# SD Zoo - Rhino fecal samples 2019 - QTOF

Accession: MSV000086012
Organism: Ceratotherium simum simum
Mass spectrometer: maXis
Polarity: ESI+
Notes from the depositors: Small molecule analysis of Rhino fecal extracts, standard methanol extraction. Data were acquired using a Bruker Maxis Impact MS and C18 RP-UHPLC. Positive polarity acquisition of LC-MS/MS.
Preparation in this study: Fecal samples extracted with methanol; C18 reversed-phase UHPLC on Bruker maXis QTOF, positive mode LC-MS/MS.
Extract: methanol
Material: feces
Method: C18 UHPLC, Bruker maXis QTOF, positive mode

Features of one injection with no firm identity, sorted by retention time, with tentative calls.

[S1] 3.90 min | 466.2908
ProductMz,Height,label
95.0603,34,
110.0712,580,C5H8N3+
111.0728,42,
144.1022,31,
156.0772,1000,C6H10N3O2+
157.0797,65,
420.2858,83,C23H38N3O4+ (CH2O2 lost)
448.2805,46,C24H38N3O5+ (H2O lost)
464.2804,39,
466.2903,474,precursor
What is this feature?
C24H40N3O6+; most likely C24H39N3O6 as [M+H]+. No structure assigned.

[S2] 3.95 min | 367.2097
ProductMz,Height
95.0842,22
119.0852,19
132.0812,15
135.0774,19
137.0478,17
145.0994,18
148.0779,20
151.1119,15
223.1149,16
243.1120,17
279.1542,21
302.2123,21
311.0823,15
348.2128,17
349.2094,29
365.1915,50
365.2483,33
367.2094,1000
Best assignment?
Small ions: 151.1119 C10H15O+, 132.0812 C9H10N+. No confident formula. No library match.

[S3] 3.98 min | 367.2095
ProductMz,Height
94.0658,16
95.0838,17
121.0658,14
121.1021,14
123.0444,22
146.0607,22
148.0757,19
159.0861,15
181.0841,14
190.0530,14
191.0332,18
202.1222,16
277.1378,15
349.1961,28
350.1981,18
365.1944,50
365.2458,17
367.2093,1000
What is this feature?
Small ions: 148.0757 C9H10NO+, 123.0444 C7H7O2+, 94.0658 C6H8N+. No confident formula. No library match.

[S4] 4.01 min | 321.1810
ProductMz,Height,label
83.0863,237,C6H11+
108.0811,1000,C7H10N+
109.0844,76,
126.0926,353,C7H12NO+ (C10H13NO3 lost)
132.0806,66,C9H10N+ (C8H15NO4 lost)
136.0757,842,C8H10NO+ (C9H15NO3 lost)
139.1112,68,C9H15O+ (C8H10N2O3 lost)
148.0762,67,C9H10NO+ (C8H15NO3 lost)
150.0914,987,C9H12NO+ (C8H13NO3 lost)
151.0954,129,
168.1017,856,C9H14NO2+ (C8H11NO2 lost)
178.0863,424,C10H12NO2+ (C7H13NO2 lost)
196.0968,303,C10H14NO3+ (C7H11NO lost)
223.0640,146,
241.0730,162,
259.0848,331,
275.1764,115,C16H23N2O2+ (CH2O2 lost)
277.0975,167,
What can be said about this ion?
C17H25N2O4+; most likely C17H24N2O4 as [M+H]+. No structure assigned.

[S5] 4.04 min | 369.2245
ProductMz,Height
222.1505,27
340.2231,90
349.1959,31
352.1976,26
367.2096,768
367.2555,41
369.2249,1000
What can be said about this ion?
Tentative composition C18H34NaO6+. This scan alone may not settle the call.

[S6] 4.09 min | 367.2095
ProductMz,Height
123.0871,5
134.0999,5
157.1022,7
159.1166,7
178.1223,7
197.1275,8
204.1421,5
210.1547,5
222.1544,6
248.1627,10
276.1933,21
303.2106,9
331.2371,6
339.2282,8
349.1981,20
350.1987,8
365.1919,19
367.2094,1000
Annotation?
Tentative composition C18H32NaO6+.

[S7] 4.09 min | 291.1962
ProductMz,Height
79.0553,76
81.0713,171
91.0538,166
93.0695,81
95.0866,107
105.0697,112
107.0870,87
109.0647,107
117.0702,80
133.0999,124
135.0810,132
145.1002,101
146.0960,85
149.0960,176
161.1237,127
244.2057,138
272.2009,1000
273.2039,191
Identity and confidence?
Tentative composition C18H27O3+.

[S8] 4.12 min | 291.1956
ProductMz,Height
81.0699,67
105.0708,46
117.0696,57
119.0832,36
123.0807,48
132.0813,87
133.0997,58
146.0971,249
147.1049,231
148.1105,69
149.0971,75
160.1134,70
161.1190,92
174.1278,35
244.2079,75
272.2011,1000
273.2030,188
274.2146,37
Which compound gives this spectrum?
Composition C18H27O3+; not identified further. This scan alone may not settle the call.

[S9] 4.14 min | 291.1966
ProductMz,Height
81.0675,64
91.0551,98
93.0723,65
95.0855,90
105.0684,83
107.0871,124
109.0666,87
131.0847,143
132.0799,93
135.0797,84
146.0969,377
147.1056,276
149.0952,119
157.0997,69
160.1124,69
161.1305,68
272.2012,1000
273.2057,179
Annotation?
Tentative composition C18H27O3+. This scan alone may not settle the call.

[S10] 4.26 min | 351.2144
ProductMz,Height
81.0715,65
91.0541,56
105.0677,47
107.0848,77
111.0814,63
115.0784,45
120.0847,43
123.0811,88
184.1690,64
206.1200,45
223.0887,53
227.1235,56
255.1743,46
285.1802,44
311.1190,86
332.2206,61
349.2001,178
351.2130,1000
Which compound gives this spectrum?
Small ions: 123.0811 C8H11O+, 91.0541 C7H7+. Commonly read as 91.0541 (benzyl or tropylium), though other structures fit. No confident formula. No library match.

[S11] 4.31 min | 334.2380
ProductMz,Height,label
131.0744,10,
151.0990,14,
160.1115,26,C11H14N+ (C9H18O3 lost)
162.0913,70,C10H12NO+ (C10H20O2 lost)
163.0972,11,
169.1004,10,
176.1068,41,C11H14NO+ (C9H18O2 lost)
177.1102,12,
190.1228,99,C12H16NO+ (C8H16O2 lost)
191.1245,19,
244.2101,22,
272.2008,171,C18H26NO+ (C2H6O2 lost)
273.2050,34,
290.2107,17,
291.2151,10,
318.2043,10,
332.2214,37,
334.2377,1000,precursor
Which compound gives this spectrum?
C20H32NO3+; most likely C20H31NO3 as [M+H]+. No structure assigned.

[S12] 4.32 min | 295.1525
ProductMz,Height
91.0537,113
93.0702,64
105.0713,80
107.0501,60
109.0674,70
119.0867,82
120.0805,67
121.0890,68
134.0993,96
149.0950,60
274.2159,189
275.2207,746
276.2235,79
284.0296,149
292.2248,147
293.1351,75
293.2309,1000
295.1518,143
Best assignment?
Small ions: 120.0805 C8H10N+, 93.0702 C7H9+. No confident formula. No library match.

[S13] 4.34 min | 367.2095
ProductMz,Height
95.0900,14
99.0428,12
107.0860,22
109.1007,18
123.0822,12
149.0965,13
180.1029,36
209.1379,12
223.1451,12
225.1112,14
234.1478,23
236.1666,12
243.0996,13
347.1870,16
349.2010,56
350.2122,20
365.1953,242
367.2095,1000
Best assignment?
Tentative composition C18H32NaO6+.

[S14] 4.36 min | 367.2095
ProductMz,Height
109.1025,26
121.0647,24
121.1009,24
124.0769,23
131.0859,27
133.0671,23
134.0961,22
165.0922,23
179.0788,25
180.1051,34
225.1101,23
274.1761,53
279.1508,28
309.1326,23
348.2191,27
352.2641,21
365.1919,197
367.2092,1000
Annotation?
Tentative composition C18H32NaO6+. This scan alone may not settle the call.

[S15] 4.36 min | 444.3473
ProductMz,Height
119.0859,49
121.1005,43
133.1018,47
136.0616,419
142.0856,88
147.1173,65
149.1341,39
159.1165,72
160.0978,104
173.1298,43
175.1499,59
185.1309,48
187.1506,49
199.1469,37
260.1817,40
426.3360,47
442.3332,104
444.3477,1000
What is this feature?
Tentative composition C28H46NO3+.

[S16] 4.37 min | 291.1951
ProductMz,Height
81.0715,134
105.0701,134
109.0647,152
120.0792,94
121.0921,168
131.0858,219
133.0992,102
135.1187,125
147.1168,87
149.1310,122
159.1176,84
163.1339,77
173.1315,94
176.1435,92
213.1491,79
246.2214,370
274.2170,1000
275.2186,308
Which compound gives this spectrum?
Composition C18H27O3+; not identified further. This scan alone may not settle the call. Some main peaks are unassigned, so the spectrum may be mixed.

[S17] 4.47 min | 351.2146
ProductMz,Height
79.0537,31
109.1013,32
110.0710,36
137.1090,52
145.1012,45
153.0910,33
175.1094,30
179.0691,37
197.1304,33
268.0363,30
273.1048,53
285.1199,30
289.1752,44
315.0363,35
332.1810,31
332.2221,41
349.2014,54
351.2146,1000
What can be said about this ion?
Tentative composition C18H32NaO5+. This spectrum alone may not be enough to confirm it.

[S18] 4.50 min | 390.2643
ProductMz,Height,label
83.0503,15,C5H7O+
101.0605,26,C5H9O2+
244.2056,33,
246.1481,12,
272.2014,348,C18H26NO+ (C5H10O3 lost)
273.2057,62,
290.2118,221,C18H28NO2+ (C5H8O2 lost)
291.2156,35,
388.2499,21,
390.2642,1000,precursor
Best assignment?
C23H36NO4+; most likely C23H35NO4 as [M+H]+. No structure assigned.

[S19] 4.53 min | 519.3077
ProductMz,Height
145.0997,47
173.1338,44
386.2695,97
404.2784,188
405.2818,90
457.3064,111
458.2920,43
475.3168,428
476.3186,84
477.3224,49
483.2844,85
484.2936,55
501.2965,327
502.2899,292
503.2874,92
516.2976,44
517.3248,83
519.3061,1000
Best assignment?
Neutral losses: H2O to 501.2965. No confident formula. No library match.

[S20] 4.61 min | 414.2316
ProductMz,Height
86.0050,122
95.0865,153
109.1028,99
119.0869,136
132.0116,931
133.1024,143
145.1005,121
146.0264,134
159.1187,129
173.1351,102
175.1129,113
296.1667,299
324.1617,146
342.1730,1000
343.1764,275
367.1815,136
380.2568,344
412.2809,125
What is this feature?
Tentative composition C21H36NO5S+. This scan alone may not settle the call.

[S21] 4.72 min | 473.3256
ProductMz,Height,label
102.0933,363,
105.0707,408,C8H9+
107.0864,349,C8H11+
119.0856,446,C9H11+
145.1013,671,C11H13+
147.1172,987,C11H15+
158.1172,574,
159.1175,509,C12H15+
161.1323,620,C12H17+
173.1328,475,C13H17+
175.1492,472,C13H19+
185.1327,433,C14H17+
187.1491,1000,C14H19+
189.1628,764,
199.1487,901,C15H19+
203.1447,461,
205.1604,354,
217.1598,533,C15H21O+
What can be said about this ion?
C29H45O5+; most likely C29H44O5 as [M+H]+. No structure assigned.

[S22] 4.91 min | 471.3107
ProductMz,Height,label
119.0851,380,C9H11+
133.1019,514,C10H13+
135.0803,1000,C9H11O+
145.1022,495,C11H13+
147.1169,608,C11H15+
157.1022,401,C12H13+
158.1189,358,
159.1173,688,C12H15+
161.1327,359,C12H17+
171.1175,355,C13H15+
173.1336,472,C13H17+
175.1481,581,C13H19+
177.1643,449,C13H21+
185.1324,540,C14H17+
187.1477,604,C14H19+
189.1637,409,C14H21+
205.1593,584,C14H21O+
389.2862,368,C28H37O+ (CH6O4 lost)
What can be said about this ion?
Tentative composition C29H43O5+. This scan alone may not settle the call.

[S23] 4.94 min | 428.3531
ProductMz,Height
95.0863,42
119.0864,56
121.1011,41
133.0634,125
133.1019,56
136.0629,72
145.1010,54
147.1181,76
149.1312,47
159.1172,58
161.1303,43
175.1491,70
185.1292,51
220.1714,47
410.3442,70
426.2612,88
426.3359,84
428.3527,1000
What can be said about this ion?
Tentative composition C28H46NO2+.

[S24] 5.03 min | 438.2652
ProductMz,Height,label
105.0708,128,C8H9+
107.0865,130,C8H11+
119.0854,260,C9H11+
131.0865,134,C10H11+
133.1022,133,C10H13+
144.1027,794,C7H14NO2+
145.1017,354,C11H13+
147.1159,145,
159.1161,225,
173.1317,343,
175.1481,131,C13H19+
177.1638,309,C13H21+
187.1486,203,C14H19+
189.1637,241,C14H21+
201.1632,141,
290.2137,147,
420.2560,374,
438.2643,1000,precursor
Best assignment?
Tentative composition C27H36NO4+. This scan alone may not settle the call.

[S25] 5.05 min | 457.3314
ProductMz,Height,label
107.0853,118,C8H11+
119.0858,262,C9H11+
121.1006,224,C9H13+
131.0867,120,C10H11+
133.0998,128,
145.1013,325,C11H13+
147.1181,124,C11H15+
159.1177,208,C12H15+
161.1316,197,
173.1335,255,C13H17+
175.1494,273,C13H19+
177.1638,1000,C13H21+
185.1342,127,
187.1490,235,C14H19+
189.1629,270,
199.1488,201,C15H19+
201.1628,127,
217.1573,113,
What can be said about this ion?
C29H45O4+; most likely C29H44O4 as [M+H]+. No structure assigned.
